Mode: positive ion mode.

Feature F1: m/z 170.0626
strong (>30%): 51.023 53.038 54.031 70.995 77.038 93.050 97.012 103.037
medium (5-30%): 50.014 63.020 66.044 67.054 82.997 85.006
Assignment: Ion C8H12NOS+, likely [M+H]+ of C8H11NOS; structure open. Estimated probability 0.71. RT = 0.7 min.
Assigned peaks: 51.023 C4H3+; 53.038 C4H5+; 67.054 C5H7+; 70.995 C3H3S+; 77.038 C6H5+; 97.012 C5H5S+

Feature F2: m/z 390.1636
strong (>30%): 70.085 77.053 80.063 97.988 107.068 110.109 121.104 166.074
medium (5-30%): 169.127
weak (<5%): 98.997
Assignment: Ion formula probably C17H25N3NaO6+. Another ion of the same compound would help confirm this. Estimated probability 0.71. RT = 1.0 min.
Assigned peaks: 97.988 C3NO3+; 98.997 C4N2Na+

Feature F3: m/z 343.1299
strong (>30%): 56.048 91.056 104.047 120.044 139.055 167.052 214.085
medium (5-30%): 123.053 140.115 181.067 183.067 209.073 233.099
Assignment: Fragments with one fitting formula: 56.048 C3H6N+. Tentative formulas, best first: C15H23N2O5S+ (score 0.17, explains 94%). RT = 1.0 min

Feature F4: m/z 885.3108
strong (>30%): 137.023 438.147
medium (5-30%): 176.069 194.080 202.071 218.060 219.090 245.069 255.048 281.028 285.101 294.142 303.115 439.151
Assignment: Unknown. RT = 1.6 min

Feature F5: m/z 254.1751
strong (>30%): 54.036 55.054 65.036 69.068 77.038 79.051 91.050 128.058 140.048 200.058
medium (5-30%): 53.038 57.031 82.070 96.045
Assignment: Ion formula probably C14H24NO3+. Some main peaks are unassigned, so the spectrum may be mixed. RT = 1.7 min

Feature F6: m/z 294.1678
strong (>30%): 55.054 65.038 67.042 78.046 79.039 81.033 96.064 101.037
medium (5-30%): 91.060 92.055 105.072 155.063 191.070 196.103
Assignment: Ion formula probably C14H25NNaO4+. Another ion of the same compound would help confirm this. Estimated probability 0.62. RT = 1.8 min.
Assigned peaks: 55.054 C4H7+; 65.038 C5H5+; 79.039 C2H7O3+; 81.033 C5H5O+

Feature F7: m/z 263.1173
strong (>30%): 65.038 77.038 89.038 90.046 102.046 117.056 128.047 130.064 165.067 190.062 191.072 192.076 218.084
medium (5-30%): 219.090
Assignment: Tentative formulas, best first: C17H15N2O+ (score 0.74, explains 74%). Top candidate: [M+H]+ of C17H14N2O. Under C17H15N2O+: fragments: 130.064 C9H8N+, 89.038 C7H5+, 77.038 C6H5+, 65.038 C5H5+. RT = 1.9 min

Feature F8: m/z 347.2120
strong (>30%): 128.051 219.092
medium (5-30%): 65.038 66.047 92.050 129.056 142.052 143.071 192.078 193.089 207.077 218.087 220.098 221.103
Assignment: No confident match or formula. RT = 1.9 min

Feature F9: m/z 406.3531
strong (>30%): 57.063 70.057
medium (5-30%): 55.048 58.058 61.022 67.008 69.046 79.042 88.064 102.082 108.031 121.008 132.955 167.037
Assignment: Fragments with one fitting formula: 69.046 C3H5N2+. RT = 2.0 min

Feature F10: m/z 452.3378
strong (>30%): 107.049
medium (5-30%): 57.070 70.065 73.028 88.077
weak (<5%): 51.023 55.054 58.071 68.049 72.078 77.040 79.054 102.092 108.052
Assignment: Tentative formulas, best first: C23H50NO5S+ (score 0.59, explains 80%); C26H46NO5+ (score 0.37, explains 77%). Under C23H50NO5S+: peaks explained: 107.049 C7H7O+, 88.077 C4H10NO+, 77.040 C6H5+, 73.028 C3H5O2+, 70.065 C4H8N+, 57.070 C4H9+. RT = 2.1 min

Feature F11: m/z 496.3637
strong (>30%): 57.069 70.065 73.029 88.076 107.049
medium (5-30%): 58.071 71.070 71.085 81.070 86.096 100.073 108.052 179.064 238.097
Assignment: Fragments with one fitting formula: 88.076 C4H10NO+, 86.096 C5H12N+, 81.070 C6H9+, 73.029 C3H5O2+, 71.085 C5H11+, 70.065 C4H8N+, 57.069 C4H9+. Possible markers: 86.096 (leucine or isoleucine immonium), 70.065 (proline immonium). RT = 2.2 min

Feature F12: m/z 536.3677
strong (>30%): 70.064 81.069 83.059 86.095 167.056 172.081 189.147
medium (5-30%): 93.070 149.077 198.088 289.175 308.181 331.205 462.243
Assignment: Ion C27H55NO7P+, likely [M+H]+ of C27H54NO7P; structure open. Likely class: Glycerophospholipids. A better scan would help confirm this. Estimated probability 0.92. RT = 2.2 min.
Ranked candidates for C27H54NO7P [M+H]+: CCCCCCC1CC1CCCCCCCCCC(=O)OCC(O)COP(=O)([O-])OCC[N+](C)(C)C 12%; not listed 88%
Assigned peaks: 70.064 C4H8N+; 81.069 C6H9+; 86.095 C5H12N+; 93.070 C7H9+; 189.147 C10H21O3+; 198.088 C6H17NO4P+; 331.205 C17H32O4P+

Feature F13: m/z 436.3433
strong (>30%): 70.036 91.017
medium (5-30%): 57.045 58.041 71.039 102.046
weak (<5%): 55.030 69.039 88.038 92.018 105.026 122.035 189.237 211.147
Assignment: The ion is C26H46NO4+. A better scan would help confirm this. Estimated probability 0.97. RT = 2.4 min.
Assigned peaks: 88.038 C3H6NO2+

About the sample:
Source: Antarctic bacteria
MS platform: Agilent QTOF
Preparation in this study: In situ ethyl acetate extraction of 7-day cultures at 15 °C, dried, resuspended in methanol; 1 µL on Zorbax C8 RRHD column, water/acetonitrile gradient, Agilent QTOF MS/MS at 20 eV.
Medium: IMA
Treatment: lipopolysaccharide (LPS)
Project: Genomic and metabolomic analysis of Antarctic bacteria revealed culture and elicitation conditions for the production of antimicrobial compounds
Tags: Metabolome, Antarctic, Bacteria
